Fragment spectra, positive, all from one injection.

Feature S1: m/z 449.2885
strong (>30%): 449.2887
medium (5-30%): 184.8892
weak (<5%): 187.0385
Composition C24H42NaO6+; not identified further. Another ion of the same compound would help confirm this. Observed at 9.1 min.

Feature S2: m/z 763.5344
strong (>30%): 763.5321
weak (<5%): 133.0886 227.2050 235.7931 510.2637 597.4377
Composition C42H76NaO10+; not identified further. Another ion of the same compound would help confirm this. Observed at 9.5 min.

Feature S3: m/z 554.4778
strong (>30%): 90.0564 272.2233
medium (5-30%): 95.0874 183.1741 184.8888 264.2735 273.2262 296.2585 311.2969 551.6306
Ranked ion formulas (unconfirmed): C33H64NO5+ (score 0.66, explains 53%). If C33H64NO5+: fragment formulas: 311.2969 C20H39O2+, 296.2585 C18H34NO2+, 272.2233 C15H30NO3+, 95.0874 C7H11+. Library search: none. Observed at 9.5 min.

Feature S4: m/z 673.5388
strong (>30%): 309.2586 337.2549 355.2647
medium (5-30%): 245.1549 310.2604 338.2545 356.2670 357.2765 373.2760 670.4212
[M+H]+ of C42H72O6; probably CCCCCCCCC=CCCCCCCCC(=O)OC1CCC2(C)C(C1)CC(O)C1C2CC(O)C2(C)C(C(C)CCC(=O)O)CCC12 or a near isomer. A better scan would help confirm this. Observed at 9.3 min.
Peaks: 373.2760 C24H37O3+; 355.2647 C24H35O2+; 337.2549 C24H33O+; 309.2586 C23H33+; 245.1549 C16H21O2+

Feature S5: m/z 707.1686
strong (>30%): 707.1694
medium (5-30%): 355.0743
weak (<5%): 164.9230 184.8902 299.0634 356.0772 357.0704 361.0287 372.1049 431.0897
Likely siloxane background ion. A better scan would help confirm this. Observed at 9.3 min.

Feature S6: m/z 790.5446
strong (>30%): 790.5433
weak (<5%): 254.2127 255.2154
Tentative composition C45H77NO8P+. A better scan would help confirm this. Observed at 9.1 min.
Peaks: 790.5433 C45H77NO8P+ precursor; 254.2127 C15H28NO2+

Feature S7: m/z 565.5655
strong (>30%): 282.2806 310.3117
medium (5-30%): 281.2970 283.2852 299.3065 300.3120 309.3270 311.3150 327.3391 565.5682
[M+H]+ of C36H72N2O2; probably N-[2-(hexadecanoylamino)ethyl]octadecanamide, CCCCCCCCCCCCCCCCCC(=O)NCCNC(=O)CCCCCCCCCCCCCCC or a near isomer. Class: Fatty Acyls. Observed at 9.4 min.
Peaks: 565.5682 C36H73N2O2+ precursor; 327.3391 C20H43N2O+; 310.3117 C20H40NO+; 309.3270 C20H41N2+; 299.3065 C18H39N2O+; 282.2806 C18H36NO+; 281.2970 C18H37N2+
Structure candidates for C36H72N2O2 [M+H]+, most likely first: N-[2-(hexadecanoylamino)ethyl]octadecanamide, CCCCCCCCCCCCCCCCCC(=O)NCCNC(=O)CCCCCCCCCCCCCCC, p=73%; not listed, p=27%

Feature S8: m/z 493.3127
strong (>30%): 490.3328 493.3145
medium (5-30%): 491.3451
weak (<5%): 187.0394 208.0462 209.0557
Tentative composition C26H46NaO7+. Another ion of the same compound would help confirm this. Observed at 9.4 min.

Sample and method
Organism or sample type: Homo sapiens
Instrument: maXis
Study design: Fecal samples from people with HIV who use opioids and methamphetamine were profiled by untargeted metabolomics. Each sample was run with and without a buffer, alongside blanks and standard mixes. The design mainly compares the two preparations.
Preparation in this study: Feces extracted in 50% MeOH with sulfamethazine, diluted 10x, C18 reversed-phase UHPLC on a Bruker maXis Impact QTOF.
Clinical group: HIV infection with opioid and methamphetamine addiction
Method: C18 RP-UHPLC, Bruker maXis Impact
Treatment: with buffer
Material: feces
Extract: 50% methanol
Data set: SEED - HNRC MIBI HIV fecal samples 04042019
